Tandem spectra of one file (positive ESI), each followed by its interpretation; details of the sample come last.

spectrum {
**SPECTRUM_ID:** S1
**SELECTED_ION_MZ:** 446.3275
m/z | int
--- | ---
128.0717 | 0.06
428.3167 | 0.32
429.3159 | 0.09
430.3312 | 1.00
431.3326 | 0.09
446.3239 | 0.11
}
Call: The ion is C27H44NO4+. It comes off at 3.8 min.

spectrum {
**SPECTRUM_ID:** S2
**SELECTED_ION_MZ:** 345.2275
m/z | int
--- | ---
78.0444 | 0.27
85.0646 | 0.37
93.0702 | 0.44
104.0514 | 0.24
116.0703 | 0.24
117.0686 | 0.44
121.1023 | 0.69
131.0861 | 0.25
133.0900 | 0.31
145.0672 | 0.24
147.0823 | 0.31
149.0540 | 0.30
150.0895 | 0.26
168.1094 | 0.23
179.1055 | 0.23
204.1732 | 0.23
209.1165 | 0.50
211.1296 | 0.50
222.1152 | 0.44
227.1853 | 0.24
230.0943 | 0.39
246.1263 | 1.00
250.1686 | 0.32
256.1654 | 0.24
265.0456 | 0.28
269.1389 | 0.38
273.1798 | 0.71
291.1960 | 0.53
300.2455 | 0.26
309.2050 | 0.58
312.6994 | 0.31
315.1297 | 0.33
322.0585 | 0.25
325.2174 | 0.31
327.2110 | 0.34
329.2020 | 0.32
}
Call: Best ion formula, uncertain: C18H33O6+. A better scan would help confirm this. Much of the strong signal is not assigned to this ion. It comes off at 3.9 min.

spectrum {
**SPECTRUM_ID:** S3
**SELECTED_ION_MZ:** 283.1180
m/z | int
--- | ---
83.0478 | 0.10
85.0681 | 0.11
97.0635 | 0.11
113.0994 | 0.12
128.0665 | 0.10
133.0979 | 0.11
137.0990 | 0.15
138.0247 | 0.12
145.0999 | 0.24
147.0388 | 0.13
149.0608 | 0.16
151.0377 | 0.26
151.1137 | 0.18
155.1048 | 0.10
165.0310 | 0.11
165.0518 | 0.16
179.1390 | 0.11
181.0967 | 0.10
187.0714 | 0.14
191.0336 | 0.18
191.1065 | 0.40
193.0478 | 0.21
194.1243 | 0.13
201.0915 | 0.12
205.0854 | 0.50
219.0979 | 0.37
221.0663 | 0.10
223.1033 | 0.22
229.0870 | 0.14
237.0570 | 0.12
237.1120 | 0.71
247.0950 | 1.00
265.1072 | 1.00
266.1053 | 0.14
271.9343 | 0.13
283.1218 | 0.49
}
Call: Best ion formula, uncertain: C14H19O6+. It comes off at 3.8 min.

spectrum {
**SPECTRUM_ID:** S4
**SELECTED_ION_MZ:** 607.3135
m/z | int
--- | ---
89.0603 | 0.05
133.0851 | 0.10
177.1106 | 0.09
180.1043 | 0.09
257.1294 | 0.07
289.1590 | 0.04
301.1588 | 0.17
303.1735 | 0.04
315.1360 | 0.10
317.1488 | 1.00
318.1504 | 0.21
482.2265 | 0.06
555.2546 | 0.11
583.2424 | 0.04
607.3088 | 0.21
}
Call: Ion C33H43N4O7+, likely [M+H]+ of C33H42N4O7; structure open. Likely class: Tetrapyrroles and derivatives. A better scan would help confirm this. (p = 0.92). It comes off at 3.8 min.
Assigned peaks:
289.1590: C21H21O+
301.1588: C22H21O+
303.1735: C22H23O+
317.1488: C17H21N2O4+
482.2265: C26H32N3O6+
607.3088: C33H43N4O7+ precursor
Candidates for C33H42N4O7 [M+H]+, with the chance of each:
0.07 C=CC1=C(C)C(Cc2[nH]c(Cc3[nH]c(C=C4NC(=O)C(C)C4CC)c(C)c3CCC(=O)O)c(CC(O)C(=O)O)c2C)NC1=O
0.03 C=CC1=C(C)C(Cc2[nH]c(Cc3[nH]c(C=C4NC(=O)C(C)C4CCO)c(C)c3CCC(=O)O)c(CCC(=O)O)c2C)NC1=O
0.03 C=CC1=C(C)C(Cc2[nH]c(Cc3[nH]c(C=C4NC(=O)C(C)C4C(C)O)c(C)c3CCC(=O)O)c(CCC(=O)O)c2C)NC1=O
0.03 CC=C1C(=O)NC(Cc2[nH]c(Cc3[nH]c(C=C4NC(=O)C(C)C4CC)c(C)c3CCC(=O)O)c(CCC(=O)O)c2C)C1=CO
0.84 something else

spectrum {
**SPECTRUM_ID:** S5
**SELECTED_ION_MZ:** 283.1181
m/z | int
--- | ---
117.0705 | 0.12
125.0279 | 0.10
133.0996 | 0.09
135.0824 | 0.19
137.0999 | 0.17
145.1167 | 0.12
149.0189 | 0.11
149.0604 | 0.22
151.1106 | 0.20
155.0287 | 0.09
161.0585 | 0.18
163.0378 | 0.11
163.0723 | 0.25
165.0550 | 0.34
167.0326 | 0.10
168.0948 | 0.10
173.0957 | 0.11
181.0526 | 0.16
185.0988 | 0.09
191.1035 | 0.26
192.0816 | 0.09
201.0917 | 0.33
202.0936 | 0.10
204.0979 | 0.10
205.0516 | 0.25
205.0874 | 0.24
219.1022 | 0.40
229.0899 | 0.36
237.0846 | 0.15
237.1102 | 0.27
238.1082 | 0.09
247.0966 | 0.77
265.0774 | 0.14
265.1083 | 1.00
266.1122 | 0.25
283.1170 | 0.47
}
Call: The ion is C14H19O6+. A better scan would help confirm this. It comes off at 3.8 min.

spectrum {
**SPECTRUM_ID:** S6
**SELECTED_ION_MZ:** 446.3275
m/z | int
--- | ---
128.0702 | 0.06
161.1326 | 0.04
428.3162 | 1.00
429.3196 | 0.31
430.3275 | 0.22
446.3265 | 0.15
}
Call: The ion is C27H44NO4+. A better scan would help confirm this. (p = 0.94). It comes off at 3.9 min.
Assigned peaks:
128.0702: C6H10NO2+
161.1326: C12H17+
428.3162: C27H42NO3+
446.3265: C27H44NO4+ precursor

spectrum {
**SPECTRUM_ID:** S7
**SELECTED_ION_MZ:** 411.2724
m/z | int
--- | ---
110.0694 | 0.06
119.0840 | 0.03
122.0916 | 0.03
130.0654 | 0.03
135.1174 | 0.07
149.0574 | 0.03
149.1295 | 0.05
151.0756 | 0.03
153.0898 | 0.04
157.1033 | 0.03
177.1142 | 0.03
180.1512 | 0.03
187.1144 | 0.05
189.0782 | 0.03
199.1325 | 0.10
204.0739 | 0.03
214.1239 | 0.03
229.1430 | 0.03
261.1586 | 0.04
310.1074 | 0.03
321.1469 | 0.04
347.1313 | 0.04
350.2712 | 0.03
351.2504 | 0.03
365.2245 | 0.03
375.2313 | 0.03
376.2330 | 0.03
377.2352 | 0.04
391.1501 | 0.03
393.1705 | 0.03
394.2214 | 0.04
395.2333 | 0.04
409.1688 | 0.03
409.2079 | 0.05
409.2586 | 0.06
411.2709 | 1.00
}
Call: Losses from the precursor: C2H4O2 to 351.2504. Fragments with one fitting formula: 151.0756 C9H11O2+, 130.0654 C9H8N+. It comes off at 3.9 min.

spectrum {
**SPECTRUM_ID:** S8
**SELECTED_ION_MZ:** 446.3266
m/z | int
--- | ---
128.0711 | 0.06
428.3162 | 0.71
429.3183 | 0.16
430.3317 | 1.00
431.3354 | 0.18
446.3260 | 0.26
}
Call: The ion is C27H44NO4+. It comes off at 3.8 min.

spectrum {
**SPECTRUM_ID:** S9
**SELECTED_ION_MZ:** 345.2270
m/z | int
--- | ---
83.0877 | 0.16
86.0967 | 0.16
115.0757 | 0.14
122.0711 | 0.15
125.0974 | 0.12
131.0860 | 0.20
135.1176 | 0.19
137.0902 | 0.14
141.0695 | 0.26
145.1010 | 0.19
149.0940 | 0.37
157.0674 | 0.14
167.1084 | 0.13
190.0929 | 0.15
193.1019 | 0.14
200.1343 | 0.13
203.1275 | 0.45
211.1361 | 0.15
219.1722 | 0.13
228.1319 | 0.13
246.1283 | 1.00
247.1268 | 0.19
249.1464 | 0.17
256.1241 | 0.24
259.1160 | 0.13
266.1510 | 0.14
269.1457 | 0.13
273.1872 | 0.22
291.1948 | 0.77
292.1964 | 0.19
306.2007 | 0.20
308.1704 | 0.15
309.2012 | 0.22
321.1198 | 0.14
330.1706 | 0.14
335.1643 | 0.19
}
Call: Losses from the precursor: 3 H2O to 291.1948. Fragments with one fitting formula: 145.1010 C11H13+, 141.0695 C11H9+, 122.0711 C6H8N3+, 115.0757 C6H11O2+, 86.0967 C5H12N+. It comes off at 3.9 min.

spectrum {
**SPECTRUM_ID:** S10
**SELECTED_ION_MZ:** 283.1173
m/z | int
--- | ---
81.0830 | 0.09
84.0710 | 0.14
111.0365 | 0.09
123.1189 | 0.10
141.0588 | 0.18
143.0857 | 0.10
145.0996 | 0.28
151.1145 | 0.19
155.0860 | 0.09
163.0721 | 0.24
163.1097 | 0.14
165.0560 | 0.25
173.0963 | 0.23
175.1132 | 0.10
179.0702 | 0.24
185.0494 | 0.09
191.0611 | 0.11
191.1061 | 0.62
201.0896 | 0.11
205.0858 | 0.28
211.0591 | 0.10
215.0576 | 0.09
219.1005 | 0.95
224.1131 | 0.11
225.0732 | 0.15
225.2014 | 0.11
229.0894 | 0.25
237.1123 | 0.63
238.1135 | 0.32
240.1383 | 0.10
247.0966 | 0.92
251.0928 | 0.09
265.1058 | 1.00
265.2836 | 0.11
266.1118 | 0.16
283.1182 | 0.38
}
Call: Ion C14H19O6+, likely [M+H]+ of C14H18O6; structure open. (p = 0.89). It comes off at 3.8 min.
Assigned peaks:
143.0857: C11H11+
155.0860: C12H11+
173.0963: C12H13O+
179.0702: C10H11O3+
191.1061: C12H15O2+
205.0858: C12H13O3+
211.0591: C10H11O5+
219.1005: C13H15O3+
237.1123: C13H17O4+
247.0966: C14H15O4+
265.1058: C14H17O5+
283.1182: C14H19O6+ precursor

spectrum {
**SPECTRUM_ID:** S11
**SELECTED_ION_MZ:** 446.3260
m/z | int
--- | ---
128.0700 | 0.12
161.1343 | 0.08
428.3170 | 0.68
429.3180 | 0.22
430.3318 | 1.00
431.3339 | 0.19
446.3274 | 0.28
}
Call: The ion is C27H44NO4+. It comes off at 3.8 min.

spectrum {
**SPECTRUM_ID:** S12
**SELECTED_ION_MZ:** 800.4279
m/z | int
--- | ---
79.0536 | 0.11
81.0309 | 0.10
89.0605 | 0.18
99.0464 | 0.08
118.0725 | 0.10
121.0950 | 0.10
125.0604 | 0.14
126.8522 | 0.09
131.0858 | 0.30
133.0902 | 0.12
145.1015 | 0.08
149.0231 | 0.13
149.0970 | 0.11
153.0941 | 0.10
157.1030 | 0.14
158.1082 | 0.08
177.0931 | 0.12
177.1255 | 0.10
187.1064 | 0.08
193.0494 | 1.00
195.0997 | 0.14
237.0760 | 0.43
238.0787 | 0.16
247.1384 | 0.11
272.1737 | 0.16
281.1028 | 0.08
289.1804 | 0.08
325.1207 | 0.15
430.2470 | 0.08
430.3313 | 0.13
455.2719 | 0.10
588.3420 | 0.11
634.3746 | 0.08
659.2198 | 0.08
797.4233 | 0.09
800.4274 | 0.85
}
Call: Fragments with one fitting formula: 131.0858 C10H11+, 79.0536 C6H7+. It comes off at 3.8 min.

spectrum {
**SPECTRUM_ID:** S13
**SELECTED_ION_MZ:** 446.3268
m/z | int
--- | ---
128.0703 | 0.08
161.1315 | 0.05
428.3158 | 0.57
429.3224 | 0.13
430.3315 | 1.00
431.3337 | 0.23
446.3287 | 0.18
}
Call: The ion is C27H44NO4+. It comes off at 3.8 min.

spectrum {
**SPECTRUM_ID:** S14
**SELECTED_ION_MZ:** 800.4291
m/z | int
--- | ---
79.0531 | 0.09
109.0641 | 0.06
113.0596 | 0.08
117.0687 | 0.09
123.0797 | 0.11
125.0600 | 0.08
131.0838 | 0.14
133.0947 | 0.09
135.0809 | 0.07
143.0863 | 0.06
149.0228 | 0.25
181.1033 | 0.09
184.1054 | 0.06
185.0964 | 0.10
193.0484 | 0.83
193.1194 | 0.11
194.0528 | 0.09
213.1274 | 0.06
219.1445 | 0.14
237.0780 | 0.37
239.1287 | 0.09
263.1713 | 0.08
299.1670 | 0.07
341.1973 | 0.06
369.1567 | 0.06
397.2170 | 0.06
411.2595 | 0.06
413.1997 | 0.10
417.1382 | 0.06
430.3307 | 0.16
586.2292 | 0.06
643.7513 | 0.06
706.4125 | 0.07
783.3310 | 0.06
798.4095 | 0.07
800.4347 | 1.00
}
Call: Fragments with one fitting formula: 125.0600 C7H9O2+, 113.0596 C6H9O2+, 109.0641 C7H9O+. It comes off at 3.7 min.

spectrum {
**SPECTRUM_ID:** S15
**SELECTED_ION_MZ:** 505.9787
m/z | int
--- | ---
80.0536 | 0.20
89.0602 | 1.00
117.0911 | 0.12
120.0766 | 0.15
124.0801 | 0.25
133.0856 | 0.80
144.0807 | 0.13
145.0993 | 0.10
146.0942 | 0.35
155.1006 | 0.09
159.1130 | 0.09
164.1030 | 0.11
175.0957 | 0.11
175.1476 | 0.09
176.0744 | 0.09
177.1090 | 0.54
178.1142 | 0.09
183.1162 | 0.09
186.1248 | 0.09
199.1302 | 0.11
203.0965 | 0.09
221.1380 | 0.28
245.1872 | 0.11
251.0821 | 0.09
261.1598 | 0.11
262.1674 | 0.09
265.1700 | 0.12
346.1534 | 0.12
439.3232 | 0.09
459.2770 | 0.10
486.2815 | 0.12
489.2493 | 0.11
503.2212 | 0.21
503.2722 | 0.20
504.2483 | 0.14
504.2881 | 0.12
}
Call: Fragments with one fitting formula: 159.1130 C7H15N2O2+, 144.0807 C10H10N+, 133.0856 C6H13O3+, 117.0911 C6H13O2+. It comes off at 3.8 min.

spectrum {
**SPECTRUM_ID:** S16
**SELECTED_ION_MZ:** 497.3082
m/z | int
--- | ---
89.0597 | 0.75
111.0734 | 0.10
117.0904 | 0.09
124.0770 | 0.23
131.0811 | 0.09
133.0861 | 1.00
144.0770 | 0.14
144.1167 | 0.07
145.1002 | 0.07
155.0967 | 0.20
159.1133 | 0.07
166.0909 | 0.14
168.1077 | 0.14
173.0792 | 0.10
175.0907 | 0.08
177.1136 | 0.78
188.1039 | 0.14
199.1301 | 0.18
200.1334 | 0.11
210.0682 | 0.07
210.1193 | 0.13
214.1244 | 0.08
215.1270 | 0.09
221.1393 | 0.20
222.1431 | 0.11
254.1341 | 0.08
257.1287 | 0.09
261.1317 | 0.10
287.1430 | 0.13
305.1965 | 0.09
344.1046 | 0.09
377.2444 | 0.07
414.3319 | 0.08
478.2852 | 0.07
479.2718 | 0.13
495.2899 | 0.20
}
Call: Fragments with one fitting formula: 144.0770 C5H10N3O2+, 133.0861 C6H13O3+, 131.0811 C5H11N2O2+, 117.0904 C6H13O2+, 89.0597 C4H9O2+. It comes off at 3.7 min.

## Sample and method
Sample origin: Homo sapiens
Instrument: maXis
Study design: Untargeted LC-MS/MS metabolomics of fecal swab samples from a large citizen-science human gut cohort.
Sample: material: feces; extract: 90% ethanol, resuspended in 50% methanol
Title: AmericanGut3K dataset
